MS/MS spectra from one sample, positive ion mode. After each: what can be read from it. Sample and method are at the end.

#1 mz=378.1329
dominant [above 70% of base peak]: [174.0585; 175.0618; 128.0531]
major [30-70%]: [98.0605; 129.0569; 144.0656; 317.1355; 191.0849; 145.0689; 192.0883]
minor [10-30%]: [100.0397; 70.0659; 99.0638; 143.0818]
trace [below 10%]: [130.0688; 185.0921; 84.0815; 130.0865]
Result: Best ion formula, uncertain: C14H24N3O7S+. tR 6.6 min.
Peaks: 70.0659: C4H8N+ | 84.0815: C5H10N+ | 98.0605: C5H8NO+ | 100.0397: C4H6NO2+ | 128.0531: C6H10NS+ | 129.0569: C9H7N+• | 130.0688: C6H12NS+ | 130.0865: C6H12NO2+ | 143.0818: C6H11N2O2+ | 144.0656: C6H10NO3+ | 145.0689: C7H13OS+ | 174.0585: C7H12NO2S+ | 185.0921: C8H13N2O3+ | 191.0849: C7H15N2O2S+ | 317.1355: C13H21N2O7+ (CH3NS lost)

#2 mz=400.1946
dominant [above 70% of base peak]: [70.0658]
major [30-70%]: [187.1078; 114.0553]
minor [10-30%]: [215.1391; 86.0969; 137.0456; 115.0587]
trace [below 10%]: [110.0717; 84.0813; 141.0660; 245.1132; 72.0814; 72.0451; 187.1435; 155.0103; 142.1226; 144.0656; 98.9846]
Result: Small ions: 141.0660 C6H9N2O2+, 114.0553 C5H8NO2+, 110.0717 C5H8N3+, 86.0969 C5H12N+, 84.0813 C5H10N+, 72.0814 C4H10N+, 70.0658 C4H8N+. tR 6.6 min.

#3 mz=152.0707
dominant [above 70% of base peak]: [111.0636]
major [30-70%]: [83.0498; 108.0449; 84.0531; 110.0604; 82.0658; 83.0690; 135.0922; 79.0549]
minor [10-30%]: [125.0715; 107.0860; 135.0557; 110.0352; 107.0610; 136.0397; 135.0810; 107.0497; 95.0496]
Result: The ion is C8H10NO2+. tR 6.7 min.
Peaks: 79.0549: C6H7+ (C2H3NO2 lost) | 82.0658: C5H8N+ (C3H2O2 lost) | 83.0498: C5H7O+ (C3H3NO lost) | 95.0496: C6H7O+ (C2H3NO lost) | 107.0497: C7H7O+ (CH3NO lost) | 108.0449: C6H6NO+ (C2H4O lost) | 110.0604: C6H8NO+ (C2H2O lost) | 136.0397: C7H6NO2+ (CH4 lost)

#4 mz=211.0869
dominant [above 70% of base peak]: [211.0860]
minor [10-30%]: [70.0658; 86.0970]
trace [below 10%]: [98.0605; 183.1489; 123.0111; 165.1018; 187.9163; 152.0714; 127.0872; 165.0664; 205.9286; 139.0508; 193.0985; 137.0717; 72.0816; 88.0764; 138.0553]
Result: Best ion formula, uncertain: C13H11N2O+. This spectrum alone may not be enough to confirm it. tR 6.7 min.

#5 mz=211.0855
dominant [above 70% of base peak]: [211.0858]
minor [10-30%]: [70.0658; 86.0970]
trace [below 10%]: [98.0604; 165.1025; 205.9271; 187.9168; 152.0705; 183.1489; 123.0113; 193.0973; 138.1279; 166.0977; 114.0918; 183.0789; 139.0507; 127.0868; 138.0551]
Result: Best ion formula, uncertain: C13H11N2O+. This spectrum alone may not be enough to confirm it. tR 6.7 min.

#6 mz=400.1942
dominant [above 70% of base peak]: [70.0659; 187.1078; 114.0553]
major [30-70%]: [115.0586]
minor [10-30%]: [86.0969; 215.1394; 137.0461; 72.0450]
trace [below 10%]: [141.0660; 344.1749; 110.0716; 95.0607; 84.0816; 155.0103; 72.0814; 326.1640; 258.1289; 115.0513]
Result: Small ions: 141.0660 C6H9N2O2+, 137.0461 C5H5N4O+, 114.0553 C5H8NO2+, 110.0716 C5H8N3+, 95.0607 C5H7N2+, 86.0969 C5H12N+, 72.0814 C4H10N+, 72.0450 C3H6NO+, 70.0659 C4H8N+. tR 6.8 min.

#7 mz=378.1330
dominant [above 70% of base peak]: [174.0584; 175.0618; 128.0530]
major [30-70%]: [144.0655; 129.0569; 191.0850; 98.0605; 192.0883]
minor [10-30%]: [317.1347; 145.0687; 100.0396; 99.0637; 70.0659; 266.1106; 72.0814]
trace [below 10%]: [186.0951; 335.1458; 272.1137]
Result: Best ion formula, uncertain: C14H24N3O7S+. tR 6.8 min.
Peaks: 70.0659: C4H8N+ | 72.0814: C4H10N+ | 98.0605: C5H8NO+ | 100.0396: C4H6NO2+ | 128.0530: C6H10NS+ | 129.0569: C9H7N+• | 144.0655: C6H10NO3+ | 145.0687: C7H13OS+ | 174.0584: C7H12NO2S+ | 186.0951: C9H16NOS+ | 191.0850: C7H15N2O2S+ | 272.1137: C12H18NO6+ | 317.1347: C13H21N2O7+ (CH3NS lost)

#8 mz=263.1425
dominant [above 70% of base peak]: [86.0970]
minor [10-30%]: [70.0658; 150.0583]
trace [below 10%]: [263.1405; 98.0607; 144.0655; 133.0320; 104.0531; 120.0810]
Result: Ion C11H23N2O3S+, likely [M+H]+ of C11H22N2O3S; structure open. Likely class: Carboxylic acids and derivatives. tR 6.8 min.
Peaks: 70.0658: C4H8N+ | 86.0970: C5H12N+ | 98.0607: C5H8NO+ | 150.0583: C5H12NO2S+ | 263.1405: C11H23N2O3S+ precursor
Candidates for C11H22N2O3S [M+H]+, with the chance of each: Leu-met, CSCCC(NC(=O)C(N)CC(C)C)C(=O)O: 0.17 | H-Ile-Met-OH, CCC(C)C(N)C(=O)NC(CCSC)C(=O)O: 0.07 | not listed: 0.76

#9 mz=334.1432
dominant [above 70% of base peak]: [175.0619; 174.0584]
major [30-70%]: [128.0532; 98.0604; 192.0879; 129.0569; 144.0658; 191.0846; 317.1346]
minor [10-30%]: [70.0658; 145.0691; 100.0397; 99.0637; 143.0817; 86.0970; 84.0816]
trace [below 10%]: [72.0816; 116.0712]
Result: Ion C12H21N4O7+, likely [M+H]+ of C12H20N4O7; structure open. The selected precursor is its M+1 isotope peak. tR 6.9 min.

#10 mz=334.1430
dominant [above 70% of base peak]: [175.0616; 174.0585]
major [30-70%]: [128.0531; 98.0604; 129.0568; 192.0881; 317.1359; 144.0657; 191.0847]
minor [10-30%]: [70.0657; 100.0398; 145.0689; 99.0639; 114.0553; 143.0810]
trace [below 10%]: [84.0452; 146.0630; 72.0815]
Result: The ion is C12H21N4O7+. The selected precursor is its M+1 isotope peak. tR 6.9 min.

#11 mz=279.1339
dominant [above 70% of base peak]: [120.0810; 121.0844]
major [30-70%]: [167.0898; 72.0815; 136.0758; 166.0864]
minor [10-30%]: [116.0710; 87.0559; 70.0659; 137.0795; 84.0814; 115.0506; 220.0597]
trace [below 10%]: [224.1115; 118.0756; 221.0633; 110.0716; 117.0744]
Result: [M+H]+ of C14H18N2O4; probably tyrosyl-proline, NC(Cc1ccc(O)cc1)C(=O)N1CCCC1C(=O)O or a near isomer. Likely class: Carboxylic acids and derivatives. This scan alone may not settle the call. tR 6.9 min.
Peaks: 70.0659: C4H8N+ | 72.0815: C4H10N+ | 84.0814: C5H10N+ | 87.0559: C3H7N2O+ | 115.0506: C4H7N2O2+ | 116.0710: C5H10NO2+ | 120.0810: C8H10N+ | 136.0758: C8H10NO+ | 166.0864: C9H12NO2+
Candidates for C14H18N2O4 [M+H]+, with the chance of each: tyrosyl-proline, NC(Cc1ccc(O)cc1)C(=O)N1CCCC1C(=O)O: 0.27 | not listed: 0.73

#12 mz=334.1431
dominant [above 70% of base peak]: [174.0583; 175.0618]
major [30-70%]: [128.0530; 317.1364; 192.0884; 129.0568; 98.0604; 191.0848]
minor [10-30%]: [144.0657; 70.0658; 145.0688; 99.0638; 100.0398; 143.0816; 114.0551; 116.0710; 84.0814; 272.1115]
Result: The ion is C12H21N4O7+. The selected precursor is its M+1 isotope peak. tR 6.9 min.

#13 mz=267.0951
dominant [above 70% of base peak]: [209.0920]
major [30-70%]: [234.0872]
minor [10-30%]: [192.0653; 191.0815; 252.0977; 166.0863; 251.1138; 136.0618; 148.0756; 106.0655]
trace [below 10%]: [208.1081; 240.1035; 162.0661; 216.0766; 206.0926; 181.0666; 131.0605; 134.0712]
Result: Ion C10H16N2NaO5+, likely [M+Na]+ of C10H16N2O5; structure open. Likely class: Carboxylic acids and derivatives. This ion alone may not settle the call. tR 7.0 min.
Peaks: 106.0655: C7H8N+ | 131.0605: C8H7N2+ | 148.0756: C9H10NO+ | 166.0863: C9H12NO2+ | 191.0815: C10H11N2O2+ (H5NaO3 lost) | 192.0653: C10H10NO3+ (H6NNaO2 lost) | 209.0920: C10H13N2O3+ (H3NaO2 lost)

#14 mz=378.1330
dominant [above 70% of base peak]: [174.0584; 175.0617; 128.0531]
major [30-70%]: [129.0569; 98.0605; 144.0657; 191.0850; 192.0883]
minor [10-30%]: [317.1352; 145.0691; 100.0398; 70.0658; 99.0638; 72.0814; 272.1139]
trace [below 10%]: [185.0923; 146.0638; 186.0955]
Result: Best ion formula, uncertain: C14H24N3O7S+. tR 7.0 min.
Peaks: 70.0658: C4H8N+ | 72.0814: C4H10N+ | 98.0605: C5H8NO+ | 100.0398: C4H6NO2+ | 128.0531: C6H10NS+ | 129.0569: C9H7N+• | 144.0657: C6H10NO3+ | 145.0691: C7H13OS+ | 146.0638: C6H12NOS+ | 174.0584: C7H12NO2S+ | 185.0923: C8H13N2O3+ | 186.0955: C9H16NOS+ | 191.0850: C7H15N2O2S+ | 272.1139: C12H18NO6+ | 317.1352: C13H21N2O7+ (CH3NS lost)

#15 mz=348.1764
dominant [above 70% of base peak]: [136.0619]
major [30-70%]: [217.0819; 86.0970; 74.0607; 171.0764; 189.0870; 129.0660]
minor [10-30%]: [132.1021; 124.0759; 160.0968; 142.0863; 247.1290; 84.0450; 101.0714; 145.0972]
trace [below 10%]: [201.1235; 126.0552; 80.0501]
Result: Best ion formula, uncertain: C14H26N3O7+. tR 7.0 min.
Peaks: 74.0607: C3H8NO+ | 80.0501: C5H6N+ | 84.0450: C4H6NO+ | 86.0970: C5H12N+ | 101.0714: C4H9N2O+ | 124.0759: C7H10NO+ | 126.0552: C6H8NO2+ | 129.0660: C5H9N2O2+ | 132.1021: C6H14NO2+ | 142.0863: C7H12NO2+ | 145.0972: C6H13N2O2+ | 160.0968: C7H14NO3+ | 171.0764: C7H11N2O3+ | 189.0870: C7H13N2O4+ | 201.1235: C9H17N2O3+ | 217.0819: C8H13N2O5+ | 247.1290: C10H19N2O5+
Candidates for C14H25N3O7 [M+H]+, with the chance of each: Thr-Asp-Ile, CCC(C)C(NC(=O)C(CC(=O)O)NC(=O)C(N)C(C)O)C(=O)O: 0.10 | Leu-Asp-Thr, CC(C)CC(N)C(=O)NC(CC(=O)O)C(=O)NC(C(=O)O)C(C)O: 0.07 | Thr-Asp-Leu, CC(C)CC(NC(=O)C(CC(=O)O)NC(=O)C(N)C(C)O)C(=O)O: 0.07 | Ser-Glu-Ile, CCC(C)C(NC(=O)C(CCC(=O)O)NC(=O)C(N)CO)C(=O)O: 0.05 | Ser-Glu-Leu, CC(C)CC(NC(=O)C(CCC(=O)O)NC(=O)C(N)CO)C(=O)O: 0.04 | not listed: 0.67

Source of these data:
Organism: Streptomyces clavuligerus
Instrument: Q Exactive
Genotype: nocE overexpression
Extract: methanol
Project: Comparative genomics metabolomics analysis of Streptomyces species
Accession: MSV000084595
